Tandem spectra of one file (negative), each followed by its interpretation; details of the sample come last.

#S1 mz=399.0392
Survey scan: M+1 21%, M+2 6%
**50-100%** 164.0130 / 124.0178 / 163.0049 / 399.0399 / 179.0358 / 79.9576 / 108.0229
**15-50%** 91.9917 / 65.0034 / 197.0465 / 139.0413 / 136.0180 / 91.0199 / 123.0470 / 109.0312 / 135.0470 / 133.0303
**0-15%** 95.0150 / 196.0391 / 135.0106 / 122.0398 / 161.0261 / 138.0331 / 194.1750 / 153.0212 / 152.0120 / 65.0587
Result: Ion C16H15O10S-, likely [M-H]- of C16H16O10S; structure open. It comes off at 2.0 min. CE 53.

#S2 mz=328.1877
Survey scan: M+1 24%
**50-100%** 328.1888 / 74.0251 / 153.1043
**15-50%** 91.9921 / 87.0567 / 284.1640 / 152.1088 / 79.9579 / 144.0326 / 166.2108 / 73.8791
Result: Small ions: 87.0567 C3H7N2O-, 74.0251 C2H4NO2-. Commonly read as 74.0251 (glycinate), though other structures fit. It comes off at 2.9 min. CE 53.

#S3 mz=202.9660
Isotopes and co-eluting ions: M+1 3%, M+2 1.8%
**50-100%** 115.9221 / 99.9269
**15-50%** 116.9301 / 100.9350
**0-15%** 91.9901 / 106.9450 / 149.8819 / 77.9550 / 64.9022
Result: Reads as inorganic or metal-containing ion. It comes off at 1.4 min. CE 53.

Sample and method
MS platform: Thermo Q Exactive Orbitrap
Study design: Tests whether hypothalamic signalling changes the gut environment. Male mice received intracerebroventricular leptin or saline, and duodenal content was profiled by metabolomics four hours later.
Run type: pooled QC
Sample metadata: material: Duodenum; chromatography: HILIC; Merck SeQuant ZIC-HILIC (150 x 2.1 mm, 5 µm)
Data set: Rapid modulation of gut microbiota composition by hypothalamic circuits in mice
